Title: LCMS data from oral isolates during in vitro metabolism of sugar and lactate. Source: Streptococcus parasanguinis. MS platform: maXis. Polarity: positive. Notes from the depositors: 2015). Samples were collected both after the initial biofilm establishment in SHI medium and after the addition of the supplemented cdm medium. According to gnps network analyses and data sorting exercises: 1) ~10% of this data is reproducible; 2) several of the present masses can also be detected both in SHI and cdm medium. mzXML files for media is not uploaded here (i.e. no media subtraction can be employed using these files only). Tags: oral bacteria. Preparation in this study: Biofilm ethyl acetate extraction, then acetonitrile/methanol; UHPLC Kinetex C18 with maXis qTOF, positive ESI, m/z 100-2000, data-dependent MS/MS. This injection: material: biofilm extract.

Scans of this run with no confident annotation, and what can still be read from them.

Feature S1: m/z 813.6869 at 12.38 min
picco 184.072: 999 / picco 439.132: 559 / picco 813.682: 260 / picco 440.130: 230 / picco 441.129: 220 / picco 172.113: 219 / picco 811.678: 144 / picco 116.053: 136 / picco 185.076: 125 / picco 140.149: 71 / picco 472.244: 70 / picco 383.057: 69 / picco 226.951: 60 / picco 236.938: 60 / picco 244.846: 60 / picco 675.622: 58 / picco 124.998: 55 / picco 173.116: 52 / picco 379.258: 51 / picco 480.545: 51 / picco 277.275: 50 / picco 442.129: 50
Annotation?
Probably SM 42:2;O2, C47H93N2O6P, as [M+H]+.

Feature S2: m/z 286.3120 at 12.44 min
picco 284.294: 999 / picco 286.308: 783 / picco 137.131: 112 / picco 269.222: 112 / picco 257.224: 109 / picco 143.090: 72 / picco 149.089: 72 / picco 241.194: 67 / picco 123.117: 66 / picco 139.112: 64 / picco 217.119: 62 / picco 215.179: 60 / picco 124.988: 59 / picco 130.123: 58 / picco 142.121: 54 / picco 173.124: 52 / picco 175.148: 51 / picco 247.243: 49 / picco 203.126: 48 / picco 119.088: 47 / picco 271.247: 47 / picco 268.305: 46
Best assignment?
Best ion formula, uncertain: C18H40NO+.

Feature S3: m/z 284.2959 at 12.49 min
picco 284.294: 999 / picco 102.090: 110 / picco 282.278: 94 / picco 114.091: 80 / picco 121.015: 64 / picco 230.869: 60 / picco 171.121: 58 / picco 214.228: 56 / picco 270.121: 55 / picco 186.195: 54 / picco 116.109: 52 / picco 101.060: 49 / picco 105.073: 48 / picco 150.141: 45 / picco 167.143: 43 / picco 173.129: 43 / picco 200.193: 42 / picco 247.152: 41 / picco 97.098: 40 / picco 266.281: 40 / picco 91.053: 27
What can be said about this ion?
Ion C18H38NO+, likely [M+H]+ of C18H37NO; structure open.

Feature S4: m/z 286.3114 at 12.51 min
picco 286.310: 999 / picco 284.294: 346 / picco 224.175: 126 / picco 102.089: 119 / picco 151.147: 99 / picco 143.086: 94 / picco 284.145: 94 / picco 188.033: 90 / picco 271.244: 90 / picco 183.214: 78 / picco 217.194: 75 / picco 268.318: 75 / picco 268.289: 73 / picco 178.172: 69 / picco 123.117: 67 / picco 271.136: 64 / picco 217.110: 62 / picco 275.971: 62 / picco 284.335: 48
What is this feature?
Best ion formula, uncertain: C18H40NO+. This scan alone may not settle the call.

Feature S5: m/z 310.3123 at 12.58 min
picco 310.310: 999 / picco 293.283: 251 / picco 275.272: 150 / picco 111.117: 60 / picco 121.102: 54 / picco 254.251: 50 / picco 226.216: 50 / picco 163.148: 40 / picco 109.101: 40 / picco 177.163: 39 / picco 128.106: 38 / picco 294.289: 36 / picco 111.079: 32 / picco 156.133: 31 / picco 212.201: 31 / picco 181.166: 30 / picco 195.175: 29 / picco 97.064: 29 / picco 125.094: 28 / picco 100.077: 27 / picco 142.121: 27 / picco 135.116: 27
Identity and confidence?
Best ion formula, uncertain: C20H40NO+.

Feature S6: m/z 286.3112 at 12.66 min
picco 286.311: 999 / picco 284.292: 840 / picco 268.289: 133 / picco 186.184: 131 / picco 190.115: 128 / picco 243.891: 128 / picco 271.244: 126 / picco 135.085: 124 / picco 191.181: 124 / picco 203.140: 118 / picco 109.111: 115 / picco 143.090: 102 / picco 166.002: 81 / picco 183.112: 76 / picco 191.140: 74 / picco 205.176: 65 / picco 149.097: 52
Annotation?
Best ion formula, uncertain: C18H40NO+. This scan alone may not settle the call.

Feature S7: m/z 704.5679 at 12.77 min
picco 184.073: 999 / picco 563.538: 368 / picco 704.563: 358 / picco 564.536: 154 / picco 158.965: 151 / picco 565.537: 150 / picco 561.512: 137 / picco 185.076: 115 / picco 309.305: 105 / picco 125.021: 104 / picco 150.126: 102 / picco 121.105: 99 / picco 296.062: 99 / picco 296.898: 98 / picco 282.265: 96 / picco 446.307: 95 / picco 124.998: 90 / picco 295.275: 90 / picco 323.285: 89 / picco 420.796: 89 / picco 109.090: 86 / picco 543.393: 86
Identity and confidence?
A weak lead: PC O-31:1, C39H78NO7P, [M+H]+. This scan alone may not settle the call.

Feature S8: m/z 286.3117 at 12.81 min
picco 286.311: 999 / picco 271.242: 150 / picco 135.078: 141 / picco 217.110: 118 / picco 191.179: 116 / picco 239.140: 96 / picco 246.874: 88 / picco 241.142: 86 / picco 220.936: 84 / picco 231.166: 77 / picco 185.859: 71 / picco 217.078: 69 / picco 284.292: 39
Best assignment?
Best ion formula, uncertain: C18H40NO+. This scan alone may not settle the call.

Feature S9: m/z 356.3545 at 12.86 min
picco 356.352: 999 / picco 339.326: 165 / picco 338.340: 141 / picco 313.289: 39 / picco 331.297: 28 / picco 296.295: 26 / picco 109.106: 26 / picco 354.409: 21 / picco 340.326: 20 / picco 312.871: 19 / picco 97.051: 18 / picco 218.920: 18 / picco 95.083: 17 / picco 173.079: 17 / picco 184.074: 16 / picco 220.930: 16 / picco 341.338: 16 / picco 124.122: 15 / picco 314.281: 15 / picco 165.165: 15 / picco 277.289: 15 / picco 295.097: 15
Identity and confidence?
Tentatively Arachidoyl Ethanolamide, CCCCCCCCCCCCCCCCCCCC(=O)NCCO or a related isomer (C22H45NO2, [M+H]+).
Ranked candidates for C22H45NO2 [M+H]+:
Arachidoyl Ethanolamide, CCCCCCCCCCCCCCCCCCCC(=O)NCCO 0.26
none of these 0.74

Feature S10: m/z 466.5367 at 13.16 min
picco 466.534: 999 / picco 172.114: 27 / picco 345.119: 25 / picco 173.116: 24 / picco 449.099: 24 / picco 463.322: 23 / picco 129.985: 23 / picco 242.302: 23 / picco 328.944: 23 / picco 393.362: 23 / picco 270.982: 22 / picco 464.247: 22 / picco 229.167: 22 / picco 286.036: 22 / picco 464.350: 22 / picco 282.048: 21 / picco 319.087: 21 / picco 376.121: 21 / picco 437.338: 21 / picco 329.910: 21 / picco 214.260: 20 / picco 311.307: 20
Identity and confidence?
Best ion formula, uncertain: C32H68N+. This scan alone may not settle the call.

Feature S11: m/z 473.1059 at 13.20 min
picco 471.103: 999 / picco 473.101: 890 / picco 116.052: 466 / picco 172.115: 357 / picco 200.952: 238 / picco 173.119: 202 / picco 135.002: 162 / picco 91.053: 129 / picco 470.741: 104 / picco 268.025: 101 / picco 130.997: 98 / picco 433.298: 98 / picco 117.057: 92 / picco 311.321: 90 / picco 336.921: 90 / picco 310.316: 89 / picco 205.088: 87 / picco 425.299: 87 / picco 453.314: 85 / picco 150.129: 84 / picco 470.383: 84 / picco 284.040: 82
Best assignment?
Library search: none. No confident formula. Small ions: 150.129 C10H16N+.

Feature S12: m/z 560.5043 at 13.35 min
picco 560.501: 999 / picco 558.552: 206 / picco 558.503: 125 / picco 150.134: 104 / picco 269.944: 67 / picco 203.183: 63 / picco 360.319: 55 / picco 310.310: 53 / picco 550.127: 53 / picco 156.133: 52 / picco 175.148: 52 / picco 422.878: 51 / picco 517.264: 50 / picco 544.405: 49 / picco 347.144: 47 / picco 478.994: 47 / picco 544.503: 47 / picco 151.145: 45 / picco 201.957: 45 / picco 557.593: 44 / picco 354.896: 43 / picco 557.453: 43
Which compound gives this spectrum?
Composition C34H67NNaO3+; not identified further. This ion alone may not settle the call.

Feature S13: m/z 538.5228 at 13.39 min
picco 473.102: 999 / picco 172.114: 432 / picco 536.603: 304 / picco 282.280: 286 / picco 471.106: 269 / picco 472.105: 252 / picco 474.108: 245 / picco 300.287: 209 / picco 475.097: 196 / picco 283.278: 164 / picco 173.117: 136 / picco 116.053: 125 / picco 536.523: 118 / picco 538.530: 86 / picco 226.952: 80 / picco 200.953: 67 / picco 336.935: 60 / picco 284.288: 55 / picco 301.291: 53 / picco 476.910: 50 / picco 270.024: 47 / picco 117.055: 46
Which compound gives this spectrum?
Ion C34H68NO3+, likely [M+H]+ of C34H67NO3; structure open. Some main peaks are unassigned, so the spectrum may be mixed.

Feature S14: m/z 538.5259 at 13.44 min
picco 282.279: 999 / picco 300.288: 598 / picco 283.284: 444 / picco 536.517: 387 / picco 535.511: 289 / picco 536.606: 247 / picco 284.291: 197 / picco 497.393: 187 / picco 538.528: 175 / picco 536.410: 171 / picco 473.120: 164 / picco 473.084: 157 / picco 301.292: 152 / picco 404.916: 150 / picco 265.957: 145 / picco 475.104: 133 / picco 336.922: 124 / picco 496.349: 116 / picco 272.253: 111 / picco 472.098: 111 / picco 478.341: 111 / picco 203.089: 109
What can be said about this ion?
Composition C34H68NO3+; not identified further. This scan alone may not settle the call.

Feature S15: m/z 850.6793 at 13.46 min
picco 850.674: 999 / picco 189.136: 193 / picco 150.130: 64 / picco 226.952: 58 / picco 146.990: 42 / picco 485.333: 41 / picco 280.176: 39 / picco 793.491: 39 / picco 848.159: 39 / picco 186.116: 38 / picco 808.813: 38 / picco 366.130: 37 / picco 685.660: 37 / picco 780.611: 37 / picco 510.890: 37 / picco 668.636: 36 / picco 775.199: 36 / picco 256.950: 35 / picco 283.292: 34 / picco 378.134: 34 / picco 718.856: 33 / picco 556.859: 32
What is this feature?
Best ion formula, uncertain: C48H93NNaO9+. This ion alone may not settle the call.
